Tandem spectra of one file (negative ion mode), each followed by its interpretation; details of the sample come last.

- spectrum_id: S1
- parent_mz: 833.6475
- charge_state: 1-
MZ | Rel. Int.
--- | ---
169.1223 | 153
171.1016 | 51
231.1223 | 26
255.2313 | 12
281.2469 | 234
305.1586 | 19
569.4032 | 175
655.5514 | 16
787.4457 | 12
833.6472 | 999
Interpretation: Tentative composition C50H89O9-. Elutes at 7.4 min. Energy setting: 35.
Peak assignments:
- 169.1223 C10H17O2-
- 171.1016 C9H15O3-
- 231.1223 C11H19O5-
- 255.2313 C16H31O2-
- 281.2469 C18H33O2-
- 305.1586 C14H25O7-
- 569.4032 C32H57O8-
- 655.5514 C39H75O7-
- 833.6472 precursor

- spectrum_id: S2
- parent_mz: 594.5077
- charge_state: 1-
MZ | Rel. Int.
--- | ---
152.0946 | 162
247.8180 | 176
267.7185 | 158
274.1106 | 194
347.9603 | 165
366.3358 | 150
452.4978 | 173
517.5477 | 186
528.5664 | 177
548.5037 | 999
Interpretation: Tentative composition C36H68NO5-. Confidence 0.69. Elutes at 7.4 min. Energy setting: 35.
Peak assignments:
- 366.3358 C23H44NO2-
- 548.5037 C35H66NO3-

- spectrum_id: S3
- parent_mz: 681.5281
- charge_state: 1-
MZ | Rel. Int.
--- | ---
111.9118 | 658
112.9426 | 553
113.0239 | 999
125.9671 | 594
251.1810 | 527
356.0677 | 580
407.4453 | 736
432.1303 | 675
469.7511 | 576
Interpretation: Reads as inorganic or metal-containing ion. This scan alone may not settle the call. Confidence 0.78. Elutes at 7.4 min. Energy setting: 35.

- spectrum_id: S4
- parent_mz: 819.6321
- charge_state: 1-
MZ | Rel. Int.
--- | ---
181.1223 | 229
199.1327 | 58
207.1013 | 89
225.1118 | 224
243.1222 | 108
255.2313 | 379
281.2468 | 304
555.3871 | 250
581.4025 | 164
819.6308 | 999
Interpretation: Tentative composition C49H87O9-. Elutes at 7.4 min. Energy setting: 35.
Peak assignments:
- 181.1223 C11H17O2-
- 199.1327 C11H19O3-
- 207.1013 C12H15O3-
- 225.1118 C12H17O4-
- 243.1222 C12H19O5-
- 255.2313 C16H31O2-
- 281.2468 C18H33O2-
- 555.3871 C31H55O8-
- 581.4025 C33H57O8-
- 819.6308 precursor

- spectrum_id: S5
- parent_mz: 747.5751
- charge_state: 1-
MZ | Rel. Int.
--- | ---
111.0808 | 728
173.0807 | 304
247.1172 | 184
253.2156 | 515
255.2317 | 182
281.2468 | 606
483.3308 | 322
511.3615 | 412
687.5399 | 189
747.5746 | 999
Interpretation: Ion C45H79O8-, likely [M-H]- of C45H80O8; structure open. Likely class: Glycerolipids. Confidence 0.89. Elutes at 7.4 min. Energy setting: 35.
Peak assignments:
- 111.0808 C7H11O-
- 173.0807 C8H13O4-
- 247.1172 C11H19O6-
- 253.2156 C16H29O2-
- 255.2317 C16H31O2-
- 281.2468 C18H33O2-
- 483.3308 C27H47O7-
- 511.3615 C29H51O7-
- 747.5746 precursor

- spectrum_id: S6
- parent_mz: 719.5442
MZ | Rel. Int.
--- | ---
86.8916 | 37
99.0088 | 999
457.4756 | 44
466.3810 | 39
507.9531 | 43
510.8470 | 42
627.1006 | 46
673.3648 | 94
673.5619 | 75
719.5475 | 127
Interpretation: Tentative composition C43H75O8-. Elutes at 7.4 min. Energy setting: 35.
Peak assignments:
- 99.0088 C4H3O3-
- 457.4756 C33H61-
- 719.5475 precursor

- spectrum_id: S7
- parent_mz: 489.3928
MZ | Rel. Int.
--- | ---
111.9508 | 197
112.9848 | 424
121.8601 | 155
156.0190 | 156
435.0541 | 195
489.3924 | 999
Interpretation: Tentative composition C31H53O4-. This scan alone may not settle the call. Much of the strong signal is not assigned to this ion. Elutes at 7.4 min. Energy setting: 35.

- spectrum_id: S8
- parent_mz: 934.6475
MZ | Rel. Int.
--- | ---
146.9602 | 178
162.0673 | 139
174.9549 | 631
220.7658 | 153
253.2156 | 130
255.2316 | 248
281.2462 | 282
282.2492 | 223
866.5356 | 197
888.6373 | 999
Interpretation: A weak lead: PC 44:6, C52H92NO8P, [M+HCOO]-. This scan alone may not settle the call. Confidence 0.69. The spectrum may be mixed. Elutes at 7.4 min. Energy setting: 35.
Peak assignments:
- 253.2156 C16H29O2-
- 255.2316 C16H31O2-
- 281.2462 C18H33O2-
- 888.6373 C52H91NO8P-

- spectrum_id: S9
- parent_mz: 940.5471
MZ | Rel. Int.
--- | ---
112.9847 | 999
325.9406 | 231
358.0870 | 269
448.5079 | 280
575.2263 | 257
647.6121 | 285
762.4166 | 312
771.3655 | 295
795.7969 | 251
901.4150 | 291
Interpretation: Tentative composition C52H78NO14-. This scan alone may not settle the call. Much of the strong signal is not assigned to this ion. Elutes at 7.4 min. Energy setting: 35.

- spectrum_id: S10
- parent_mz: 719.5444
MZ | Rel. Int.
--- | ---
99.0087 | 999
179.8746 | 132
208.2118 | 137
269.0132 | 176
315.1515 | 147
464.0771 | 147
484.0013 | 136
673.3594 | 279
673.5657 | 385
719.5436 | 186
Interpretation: Tentative composition C43H75O8-. This scan alone may not settle the call. Much of the strong signal is not assigned to this ion. Elutes at 7.4 min. Energy setting: 35.

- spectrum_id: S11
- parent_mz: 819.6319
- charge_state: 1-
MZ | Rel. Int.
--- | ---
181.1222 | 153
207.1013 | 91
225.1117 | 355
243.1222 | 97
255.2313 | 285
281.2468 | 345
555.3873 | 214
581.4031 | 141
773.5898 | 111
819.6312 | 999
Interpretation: Tentative composition C49H87O9-. Elutes at 7.5 min. Energy setting: 35.
Peak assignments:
- 181.1222 C11H17O2-
- 207.1013 C12H15O3-
- 225.1117 C12H17O4-
- 243.1222 C12H19O5-
- 255.2313 C16H31O2-
- 281.2468 C18H33O2-
- 555.3873 C31H55O8-
- 581.4031 C33H57O8-
- 773.5898 C47H81O8-
- 819.6312 precursor

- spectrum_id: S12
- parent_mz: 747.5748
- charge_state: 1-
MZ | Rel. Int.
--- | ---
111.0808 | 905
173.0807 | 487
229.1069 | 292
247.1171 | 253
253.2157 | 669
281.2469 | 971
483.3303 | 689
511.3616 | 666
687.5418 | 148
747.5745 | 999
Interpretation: Ion C45H79O8-, likely [M-H]- of C45H80O8; structure open. Likely class: Glycerolipids. Confidence 0.89. Elutes at 7.5 min. Energy setting: 35.
Peak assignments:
- 111.0808 C7H11O-
- 173.0807 C8H13O4-
- 229.1069 C11H17O5-
- 247.1171 C11H19O6-
- 253.2157 C16H29O2-
- 281.2469 C18H33O2-
- 483.3303 C27H47O7-
- 511.3616 C29H51O7-
- 747.5745 precursor

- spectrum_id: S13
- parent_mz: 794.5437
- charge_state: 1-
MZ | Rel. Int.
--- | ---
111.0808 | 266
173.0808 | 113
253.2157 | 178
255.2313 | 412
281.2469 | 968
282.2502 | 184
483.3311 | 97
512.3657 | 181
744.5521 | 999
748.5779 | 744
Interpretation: Tentative composition C42H82ClNO8P-. Confidence 0.58. Elutes at 7.5 min. Energy setting: 35.
Peak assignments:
- 111.0808 C7H11O-
- 173.0808 C8H13O4-
- 253.2157 C16H29O2-
- 255.2313 C16H31O2-
- 281.2469 C18H33O2-

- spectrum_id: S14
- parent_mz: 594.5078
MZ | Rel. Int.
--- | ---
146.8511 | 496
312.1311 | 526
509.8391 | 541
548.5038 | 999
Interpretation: Tentative composition C36H68NO5-. Much of the strong signal is not assigned to this ion. Elutes at 7.5 min. Energy setting: 35.

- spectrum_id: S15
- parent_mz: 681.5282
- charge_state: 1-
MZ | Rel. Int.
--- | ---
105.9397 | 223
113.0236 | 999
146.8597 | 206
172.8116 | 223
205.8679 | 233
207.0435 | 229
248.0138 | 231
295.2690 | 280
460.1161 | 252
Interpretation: Reads as inorganic or metal-containing ion. This scan alone may not settle the call. Confidence 0.78. Elutes at 7.5 min. Energy setting: 35.

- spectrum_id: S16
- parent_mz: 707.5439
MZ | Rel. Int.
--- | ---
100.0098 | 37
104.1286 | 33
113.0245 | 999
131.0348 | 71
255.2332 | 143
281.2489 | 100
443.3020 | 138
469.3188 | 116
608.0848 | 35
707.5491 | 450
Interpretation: Tentative composition C42H75O8-. Elutes at 7.5 min. Energy setting: 35.
Peak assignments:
- 113.0245 C5H5O3-
- 131.0348 C5H7O4-
- 255.2332 C16H31O2-
- 281.2489 C18H33O2-
- 443.3020 C24H43O7-
- 469.3188 C26H45O7-
- 707.5491 precursor

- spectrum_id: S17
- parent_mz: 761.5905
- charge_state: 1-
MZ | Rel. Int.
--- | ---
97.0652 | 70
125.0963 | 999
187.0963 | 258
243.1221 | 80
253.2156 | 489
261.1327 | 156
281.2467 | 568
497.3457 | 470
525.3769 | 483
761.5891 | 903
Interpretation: Tentative composition C46H81O8-. Elutes at 7.5 min. Energy setting: 35.
Peak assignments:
- 97.0652 C6H9O-
- 125.0963 C8H13O-
- 187.0963 C9H15O4-
- 243.1221 C12H19O5-
- 253.2156 C16H29O2-
- 261.1327 C12H21O6-
- 281.2467 C18H33O2-
- 497.3457 C28H49O7-
- 525.3769 C30H53O7-
- 761.5891 precursor

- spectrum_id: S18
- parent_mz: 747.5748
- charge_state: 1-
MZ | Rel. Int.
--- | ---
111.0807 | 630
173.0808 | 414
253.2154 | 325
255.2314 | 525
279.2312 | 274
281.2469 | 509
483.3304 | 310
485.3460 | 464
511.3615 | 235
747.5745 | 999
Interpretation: Ion C45H79O8-, likely [M-H]- of C45H80O8; structure open. Likely class: Glycerolipids. Confidence 0.88. Elutes at 7.5 min. Energy setting: 35.
Peak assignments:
- 111.0807 C7H11O-
- 173.0808 C8H13O4-
- 253.2154 C16H29O2-
- 255.2314 C16H31O2-
- 279.2312 C18H31O2-
- 281.2469 C18H33O2-
- 483.3304 C27H47O7-
- 485.3460 C27H49O7-
- 511.3615 C29H51O7-
- 747.5745 precursor

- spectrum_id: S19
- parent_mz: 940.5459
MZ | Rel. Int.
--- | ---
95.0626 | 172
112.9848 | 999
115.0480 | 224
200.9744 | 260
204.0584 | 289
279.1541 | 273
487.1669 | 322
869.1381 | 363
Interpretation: Tentative composition C52H78NO14-. This scan alone may not settle the call. Much of the strong signal is not assigned to this ion. The spectrum may be mixed. Elutes at 7.5 min. Energy setting: 35.

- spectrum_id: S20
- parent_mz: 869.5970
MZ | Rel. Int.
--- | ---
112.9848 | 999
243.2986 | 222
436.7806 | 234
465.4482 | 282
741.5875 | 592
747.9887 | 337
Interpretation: Tentative composition C45H87N2NaO10P-. Another ion of the same compound would help confirm this. Confidence 0.53. Elutes at 7.5 min. Energy setting: 35.
Peak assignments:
- 112.9848 C2H2NaO4-
- 465.4482 C34H57-

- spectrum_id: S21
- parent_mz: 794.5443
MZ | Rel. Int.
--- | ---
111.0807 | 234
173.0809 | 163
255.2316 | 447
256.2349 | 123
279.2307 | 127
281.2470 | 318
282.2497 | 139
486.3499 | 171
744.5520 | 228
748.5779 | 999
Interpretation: Tentative composition C42H82ClNO8P-. Confidence 0.58. The spectrum may be mixed. Elutes at 7.5 min. Energy setting: 35.
Peak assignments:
- 111.0807 C7H11O-
- 173.0809 C8H13O4-
- 255.2316 C16H31O2-
- 279.2307 C18H31O2-
- 281.2470 C18H33O2-

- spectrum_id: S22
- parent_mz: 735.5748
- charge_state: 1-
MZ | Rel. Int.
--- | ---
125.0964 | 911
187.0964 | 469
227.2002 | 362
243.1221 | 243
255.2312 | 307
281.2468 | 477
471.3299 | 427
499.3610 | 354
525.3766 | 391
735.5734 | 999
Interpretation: Ion C44H79O8-, likely [M-H]- of C44H80O8; structure open. Likely class: Glycerolipids. Confidence 0.98. Elutes at 7.5 min. Energy setting: 35.
Peak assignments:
- 125.0964 C8H13O-
- 187.0964 C9H15O4-
- 227.2002 C14H27O2-
- 243.1221 C12H19O5-
- 255.2312 C16H31O2-
- 281.2468 C18H33O2-
- 471.3299 C26H47O7-
- 499.3610 C28H51O7-
- 525.3766 C30H53O7-
- 735.5734 precursor

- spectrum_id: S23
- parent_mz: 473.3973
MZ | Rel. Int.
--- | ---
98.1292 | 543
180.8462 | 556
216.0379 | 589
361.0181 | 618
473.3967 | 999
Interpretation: Tentative composition C31H53O3-. Another ion of the same compound would help confirm this. Much of the strong signal is not assigned to this ion. Elutes at 7.6 min. Energy setting: 35.

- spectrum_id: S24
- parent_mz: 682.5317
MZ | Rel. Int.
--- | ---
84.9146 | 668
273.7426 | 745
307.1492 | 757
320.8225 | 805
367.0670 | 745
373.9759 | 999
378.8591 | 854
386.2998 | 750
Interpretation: Reads as inorganic or metal-containing ion. Confidence 0.65. Elutes at 7.6 min. Energy setting: 35.

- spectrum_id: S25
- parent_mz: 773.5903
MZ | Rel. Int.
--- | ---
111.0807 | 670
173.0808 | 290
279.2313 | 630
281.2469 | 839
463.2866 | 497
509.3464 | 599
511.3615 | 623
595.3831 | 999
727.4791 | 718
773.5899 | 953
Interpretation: The ion is C47H81O8-. Likely class: Glycerolipids. Confidence 0.95. Elutes at 7.6 min. Energy setting: 35.
Peak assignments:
- 111.0807 C7H11O-
- 173.0808 C8H13O4-
- 279.2313 C18H31O2-
- 281.2469 C18H33O2-
- 509.3464 C29H49O7-
- 511.3615 C29H51O7-
- 773.5899 precursor

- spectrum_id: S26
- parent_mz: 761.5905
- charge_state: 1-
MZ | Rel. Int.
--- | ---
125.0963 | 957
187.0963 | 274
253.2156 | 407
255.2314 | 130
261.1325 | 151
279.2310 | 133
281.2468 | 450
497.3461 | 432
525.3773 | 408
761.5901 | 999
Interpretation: Tentative composition C46H81O8-. Elutes at 7.6 min. Energy setting: 35.
Peak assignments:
- 125.0963 C8H13O-
- 187.0963 C9H15O4-
- 253.2156 C16H29O2-
- 255.2314 C16H31O2-
- 261.1325 C12H21O6-
- 279.2310 C18H31O2-
- 281.2468 C18H33O2-
- 497.3461 C28H49O7-
- 525.3773 C30H53O7-
- 761.5901 precursor

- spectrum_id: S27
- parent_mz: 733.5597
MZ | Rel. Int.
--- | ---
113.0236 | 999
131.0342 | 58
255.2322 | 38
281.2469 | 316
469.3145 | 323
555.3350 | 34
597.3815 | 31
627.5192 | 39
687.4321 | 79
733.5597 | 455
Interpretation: Ion C44H77O8-, likely [M-H]- of C44H78O8; structure open. Likely class: Glycerolipids. Confidence 0.81. Elutes at 7.6 min. Energy setting: 35.
Peak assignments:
- 113.0236 C5H5O3-
- 131.0342 C5H7O4-
- 281.2469 C18H33O2-
- 469.3145 C26H45O7-
- 733.5597 precursor

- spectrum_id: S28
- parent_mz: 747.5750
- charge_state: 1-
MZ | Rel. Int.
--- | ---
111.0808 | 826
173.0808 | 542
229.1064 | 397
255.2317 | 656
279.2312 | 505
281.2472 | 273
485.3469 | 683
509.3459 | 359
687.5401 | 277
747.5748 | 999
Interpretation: Ion C45H79O8-, likely [M-H]- of C45H80O8; structure open. Likely class: Glycerolipids. Confidence 0.87. Elutes at 7.6 min. Energy setting: 35.
Peak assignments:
- 111.0808 C7H11O-
- 173.0808 C8H13O4-
- 229.1064 C11H17O5-
- 255.2317 C16H31O2-
- 279.2312 C18H31O2-
- 281.2472 C18H33O2-
- 485.3469 C27H49O7-
- 509.3459 C29H49O7-
- 747.5748 precursor

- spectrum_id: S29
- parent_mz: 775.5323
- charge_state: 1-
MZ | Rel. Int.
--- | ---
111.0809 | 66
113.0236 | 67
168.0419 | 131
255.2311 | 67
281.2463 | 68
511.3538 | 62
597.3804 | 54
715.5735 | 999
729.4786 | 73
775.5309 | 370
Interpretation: The ion is C43H76NaO10-. Another ion of the same compound would help confirm this. Much of the strong signal is not assigned to this ion. The spectrum may be mixed. Elutes at 7.6 min. Energy setting: 35.

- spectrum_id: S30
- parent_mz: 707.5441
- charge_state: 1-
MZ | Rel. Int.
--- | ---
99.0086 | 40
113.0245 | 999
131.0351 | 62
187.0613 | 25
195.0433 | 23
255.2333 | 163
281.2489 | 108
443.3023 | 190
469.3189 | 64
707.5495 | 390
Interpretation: Tentative composition C42H75O8-. Elutes at 7.6 min. Energy setting: 35.
Peak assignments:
- 99.0086 C4H3O3-
- 113.0245 C5H5O3-
- 131.0351 C5H7O4-
- 255.2333 C16H31O2-
- 281.2489 C18H33O2-
- 443.3023 C24H43O7-
- 469.3189 C26H45O7-
- 707.5495 precursor

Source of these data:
Sample origin: Homo sapiens
MS platform: Obitrap ID-X Tribrid
Run details: decomposition stage: Fresh; time: 2-10 days (fresh, pre-placement); clinical group: deceased body donor; method: HILIC, negative ESI, metabolomics; material: tibial bone
Dataset: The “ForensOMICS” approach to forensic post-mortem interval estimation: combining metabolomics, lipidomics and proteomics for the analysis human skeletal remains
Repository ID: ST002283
